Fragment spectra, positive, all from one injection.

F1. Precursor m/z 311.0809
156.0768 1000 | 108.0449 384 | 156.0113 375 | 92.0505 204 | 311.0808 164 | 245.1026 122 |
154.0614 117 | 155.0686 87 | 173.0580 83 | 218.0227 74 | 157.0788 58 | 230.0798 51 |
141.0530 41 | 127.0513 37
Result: [M+H]+ of C12H14N4O4S, probably Sulfadimethoxine, COc1cc(NS(=O)(=O)c2ccc(N)cc2)nc(OC)n1. Likely class: Benzene and substituted derivatives. Confidence 0.79. Elutes at 4.4 min.
Structure candidates for C12H14N4O4S [M+H]+, most likely first: 0.79 Sulfadimethoxine, COc1cc(NS(=O)(=O)c2ccc(N)cc2)nc(OC)n1; 0.09 sulphamoprine, COc1cc(OC)nc(NS(=O)(=O)c2ccc(N)cc2)n1; 0.05 Sulfadoxine, COc1ncnc(NS(=O)(=O)c2ccc(N)cc2)c1OC; 0.07 none of these

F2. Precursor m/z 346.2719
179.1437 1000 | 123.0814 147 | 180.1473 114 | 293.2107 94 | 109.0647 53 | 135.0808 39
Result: Probably NAE 18:2, C20H37NO2, as [M+Na]+. Another ion of the same compound would help confirm this. Confidence 0.73. Elutes at 7.7 min.

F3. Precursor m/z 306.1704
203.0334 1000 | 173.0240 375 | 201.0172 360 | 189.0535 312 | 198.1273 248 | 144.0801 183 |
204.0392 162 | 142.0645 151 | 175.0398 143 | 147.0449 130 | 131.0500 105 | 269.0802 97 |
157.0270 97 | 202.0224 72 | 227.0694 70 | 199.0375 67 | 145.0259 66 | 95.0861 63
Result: Tentative composition C17H24NO4+. A better scan would help confirm this. Much of the strong signal is not assigned to this ion. Elutes at 5.4 min.

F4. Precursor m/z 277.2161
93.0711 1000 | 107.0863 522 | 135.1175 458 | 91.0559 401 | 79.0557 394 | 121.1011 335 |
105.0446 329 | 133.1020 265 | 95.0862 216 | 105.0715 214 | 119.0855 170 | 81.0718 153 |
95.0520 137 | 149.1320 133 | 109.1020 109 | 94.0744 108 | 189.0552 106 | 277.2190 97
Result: Ion formula C18H29O2+; adduct and structure open. A better scan would help confirm this. Elutes at 6.7 min.

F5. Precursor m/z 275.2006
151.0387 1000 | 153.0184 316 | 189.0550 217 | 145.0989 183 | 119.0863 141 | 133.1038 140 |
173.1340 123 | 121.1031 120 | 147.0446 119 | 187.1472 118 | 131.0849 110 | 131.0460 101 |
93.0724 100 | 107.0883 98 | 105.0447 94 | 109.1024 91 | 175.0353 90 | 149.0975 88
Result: Tentative composition C18H27O2+. Much of the strong signal is not assigned to this ion. Elutes at 5.1 min.

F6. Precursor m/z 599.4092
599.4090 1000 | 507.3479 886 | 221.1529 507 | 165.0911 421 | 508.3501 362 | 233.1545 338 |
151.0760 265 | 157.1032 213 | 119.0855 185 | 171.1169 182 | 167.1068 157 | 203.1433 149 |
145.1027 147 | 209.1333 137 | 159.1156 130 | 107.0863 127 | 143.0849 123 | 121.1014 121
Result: Tentative composition C40H55O4+. Confidence 0.79. Elutes at 6.9 min.

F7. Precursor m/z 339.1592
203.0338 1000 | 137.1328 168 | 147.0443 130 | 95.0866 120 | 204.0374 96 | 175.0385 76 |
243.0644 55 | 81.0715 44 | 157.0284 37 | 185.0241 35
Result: [M+H]+ of C21H22O4; probably 8-geranyloxypsoralen, CC(C)=CCCC(C)=CCOc1c2occc2cc2ccc(=O)oc12 or a near isomer. Likely class: Coumarins and derivatives. Confidence 0.71. Elutes at 7.6 min.
Structure candidates for C21H22O4 [M+H]+, most likely first: 0.26 8-geranyloxypsoralen, CC(C)=CCCC(C)=CCOc1c2occc2cc2ccc(=O)oc12; 0.08 CC1=C(COc2c3occc3cc3ccc(=O)oc23)CC(C)(C)CC1; 0.66 none of these

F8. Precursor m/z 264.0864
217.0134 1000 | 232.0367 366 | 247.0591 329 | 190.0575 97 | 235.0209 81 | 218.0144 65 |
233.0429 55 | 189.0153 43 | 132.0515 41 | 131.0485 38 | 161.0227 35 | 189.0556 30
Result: Tentative composition C13H14NO5+. Another ion of the same compound would help confirm this. Much of the strong signal is not assigned to this ion. Elutes at 5.3 min.

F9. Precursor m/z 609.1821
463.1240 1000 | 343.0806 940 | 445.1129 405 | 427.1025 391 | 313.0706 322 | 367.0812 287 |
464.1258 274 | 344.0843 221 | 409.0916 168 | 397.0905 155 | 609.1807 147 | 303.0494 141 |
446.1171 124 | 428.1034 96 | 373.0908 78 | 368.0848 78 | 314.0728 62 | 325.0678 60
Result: [M+H]+ of C28H32O15; a weak lead is Diosmetin 8-C-(2''-rhamnosylglucoside), COc1ccc(-c2cc(=O)c3c(O)cc(O)c(C4OC(CO)C(O)C(O)C4OC4OC(C)C(O)C(O)C4O)c3o2)cc1O or something close to it. Likely class: Flavonoids. Confidence 0.52. Elutes at 3.8 min.

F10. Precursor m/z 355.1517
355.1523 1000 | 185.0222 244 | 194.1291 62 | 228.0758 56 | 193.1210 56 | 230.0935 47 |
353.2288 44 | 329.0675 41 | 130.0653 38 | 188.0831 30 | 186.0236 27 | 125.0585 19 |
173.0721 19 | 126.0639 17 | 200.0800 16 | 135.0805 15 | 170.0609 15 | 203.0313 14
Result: Ion formula C19H24NaO5+; adduct and structure open. A better scan would help confirm this. Elutes at 5.2 min.

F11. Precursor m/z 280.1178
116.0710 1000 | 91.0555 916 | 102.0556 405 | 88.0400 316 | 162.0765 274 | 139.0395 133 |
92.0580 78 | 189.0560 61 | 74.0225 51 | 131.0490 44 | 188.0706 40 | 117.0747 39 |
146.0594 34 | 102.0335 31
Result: [M+H]+ of C14H17NO5; a weak lead is 4-ethoxy-4-oxo-2-[(2-phenylacetyl)amino]butanoic acid, CCOC(=O)CC(NC(=O)Cc1ccccc1)C(=O)O or something close to it. Confidence 0.51. Elutes at 4.2 min.
Structure candidates for C14H17NO5 [M+H]+, most likely first: 0.28 4-ethoxy-4-oxo-2-[(2-phenylacetyl)amino]butanoic acid, CCOC(=O)CC(NC(=O)Cc1ccccc1)C(=O)O; 0.72 none of these

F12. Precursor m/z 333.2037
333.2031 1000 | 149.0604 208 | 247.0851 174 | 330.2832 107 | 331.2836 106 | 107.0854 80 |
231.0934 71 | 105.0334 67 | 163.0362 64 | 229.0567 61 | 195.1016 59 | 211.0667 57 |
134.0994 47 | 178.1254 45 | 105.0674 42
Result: Tentative composition C18H30NaO4+. A better scan would help confirm this. Elutes at 6.1 min.

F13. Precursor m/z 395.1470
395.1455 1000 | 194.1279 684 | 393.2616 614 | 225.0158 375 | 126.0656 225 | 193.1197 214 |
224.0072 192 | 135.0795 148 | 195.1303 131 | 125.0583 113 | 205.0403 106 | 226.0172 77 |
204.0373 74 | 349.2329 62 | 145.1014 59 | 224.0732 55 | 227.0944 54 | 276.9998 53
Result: Ion formula C21H24NaO6+; adduct and structure open. Elutes at 5.6 min.

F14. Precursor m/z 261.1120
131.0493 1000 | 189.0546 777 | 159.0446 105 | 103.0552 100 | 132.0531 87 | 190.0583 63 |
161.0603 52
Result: [M+H]+ of C15H16O4; a weak lead is Isomeranzin, COc1ccc2ccc(=O)oc2c1CC(=O)C(C)C or something close to it. Likely class: Coumarins and derivatives. Confidence 0.56. Elutes at 4.3 min.
Structure candidates, most likely first: 0.13 Meranzin, COc1ccc2ccc(=O)oc2c1CC(O)C(C)(C)O as [M+H-H2O]+; 0.09 Isomeranzin, COc1ccc2ccc(=O)oc2c1CC(=O)C(C)C as [M+H]+; 0.08 Meranzin, COc1ccc2ccc(=O)oc2c1CC1OC1(C)C as [M+H]+; 0.70 none of these

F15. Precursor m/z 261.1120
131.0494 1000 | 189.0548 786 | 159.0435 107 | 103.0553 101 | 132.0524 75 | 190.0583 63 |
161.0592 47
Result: [M+H]+ of C15H16O4; a weak lead is Isomeranzin, COc1ccc2ccc(=O)oc2c1CC(=O)C(C)C or something close to it. Likely class: Coumarins and derivatives. Confidence 0.56. Elutes at 5.4 min.
Structure candidates, most likely first: 0.13 Meranzin, COc1ccc2ccc(=O)oc2c1CC(O)C(C)(C)O as [M+H-H2O]+; 0.09 Isomeranzin, COc1ccc2ccc(=O)oc2c1CC(=O)C(C)C as [M+H]+; 0.08 Meranzin, COc1ccc2ccc(=O)oc2c1CC1OC1(C)C as [M+H]+; 0.70 none of these

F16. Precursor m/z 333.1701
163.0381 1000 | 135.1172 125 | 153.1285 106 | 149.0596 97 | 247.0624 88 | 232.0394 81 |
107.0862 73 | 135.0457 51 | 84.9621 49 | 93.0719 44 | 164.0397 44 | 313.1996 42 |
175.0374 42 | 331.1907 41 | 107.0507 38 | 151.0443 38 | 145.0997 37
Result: Tentative composition C19H25O5+. Another ion of the same compound would help confirm this. Elutes at 5.2 min.

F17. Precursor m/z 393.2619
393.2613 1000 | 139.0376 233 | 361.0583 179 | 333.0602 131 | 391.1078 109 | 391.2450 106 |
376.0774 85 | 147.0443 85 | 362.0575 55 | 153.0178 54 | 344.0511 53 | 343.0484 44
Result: Tentative composition C21H38NaO5+. A better scan would help confirm this. Elutes at 5.7 min.

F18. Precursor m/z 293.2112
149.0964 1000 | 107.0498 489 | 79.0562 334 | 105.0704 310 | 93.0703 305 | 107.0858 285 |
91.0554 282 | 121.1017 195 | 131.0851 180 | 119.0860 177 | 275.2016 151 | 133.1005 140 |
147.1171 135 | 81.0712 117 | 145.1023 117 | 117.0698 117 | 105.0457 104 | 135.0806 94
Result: Ion C18H29O3+, likely [M+H]+ of C18H28O3; structure open. Confidence 0.75. Elutes at 7.0 min.

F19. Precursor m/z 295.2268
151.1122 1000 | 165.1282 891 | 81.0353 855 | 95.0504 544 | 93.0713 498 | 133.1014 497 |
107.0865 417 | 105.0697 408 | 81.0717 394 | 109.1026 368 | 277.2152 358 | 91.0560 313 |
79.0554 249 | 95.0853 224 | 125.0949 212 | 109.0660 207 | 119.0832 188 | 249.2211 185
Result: Ion formula C18H31O3+; adduct and structure open. A better scan would help confirm this. Elutes at 7.3 min.

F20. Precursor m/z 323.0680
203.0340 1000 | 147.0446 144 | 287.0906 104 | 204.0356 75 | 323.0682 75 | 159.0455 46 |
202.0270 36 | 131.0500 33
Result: [M+H]+ of C16H15ClO5; best candidate, uncertain: CC(C)(Cl)C(O)COc1c2ccoc2cc2oc(=O)ccc12. Confidence 0.56. Elutes at 5.9 min.
Structure candidates for C16H15ClO5 [M+H]+, most likely first: 0.56 CC(C)(Cl)C(O)COc1c2ccoc2cc2oc(=O)ccc12; 0.03 CC(C)(Cl)C(O)COc1coc2cc3oc(=O)ccc3cc12 (in silico); 0.41 none of these

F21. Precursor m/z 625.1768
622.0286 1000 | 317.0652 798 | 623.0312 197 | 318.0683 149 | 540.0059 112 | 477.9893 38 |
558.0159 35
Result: Ion formula C28H33O16+; adduct and structure open. Much of the strong signal is not assigned to this ion. Elutes at 4.0 min.

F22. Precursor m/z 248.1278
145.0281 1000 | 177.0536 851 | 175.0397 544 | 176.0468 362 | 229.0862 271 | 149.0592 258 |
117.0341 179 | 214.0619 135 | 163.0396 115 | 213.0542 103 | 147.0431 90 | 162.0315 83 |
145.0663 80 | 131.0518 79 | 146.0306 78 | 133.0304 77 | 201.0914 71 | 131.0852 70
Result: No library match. Formula: undetermined. Small ions: 131.0852 C10H11+. Elutes at 4.4 min.

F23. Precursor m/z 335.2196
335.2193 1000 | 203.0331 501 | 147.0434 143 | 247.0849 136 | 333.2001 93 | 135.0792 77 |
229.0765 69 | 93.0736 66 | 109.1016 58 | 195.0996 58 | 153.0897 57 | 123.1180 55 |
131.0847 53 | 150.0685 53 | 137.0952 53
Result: Tentative composition C18H32NaO4+. A better scan would help confirm this. Elutes at 6.4 min.

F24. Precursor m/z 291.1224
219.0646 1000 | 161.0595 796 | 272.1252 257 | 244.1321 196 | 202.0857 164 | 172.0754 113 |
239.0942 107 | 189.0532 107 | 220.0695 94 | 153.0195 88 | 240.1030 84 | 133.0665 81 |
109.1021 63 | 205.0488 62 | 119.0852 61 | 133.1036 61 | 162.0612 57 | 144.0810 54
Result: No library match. Formula: undetermined. Small ions: 144.0810 C10H10N+, 119.0852 C9H11+. Elutes at 4.7 min.

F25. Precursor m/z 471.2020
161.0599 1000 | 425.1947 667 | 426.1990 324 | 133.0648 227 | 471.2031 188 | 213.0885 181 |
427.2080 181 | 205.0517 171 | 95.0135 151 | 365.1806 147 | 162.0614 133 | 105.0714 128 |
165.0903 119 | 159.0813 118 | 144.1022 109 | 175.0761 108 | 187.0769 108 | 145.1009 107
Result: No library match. Formula: undetermined. Small ions: 145.1009 C11H13+, 144.1022 C7H14NO2+. Elutes at 5.5 min.

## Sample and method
Source given for the study: food metagenome
Instrument: maXis
Preparation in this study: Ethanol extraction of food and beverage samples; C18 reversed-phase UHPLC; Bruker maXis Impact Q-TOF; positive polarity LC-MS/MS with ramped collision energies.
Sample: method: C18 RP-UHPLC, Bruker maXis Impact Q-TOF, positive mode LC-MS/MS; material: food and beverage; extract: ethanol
Data set: Global Foodomics dataset 3500
Keywords: food
MassIVE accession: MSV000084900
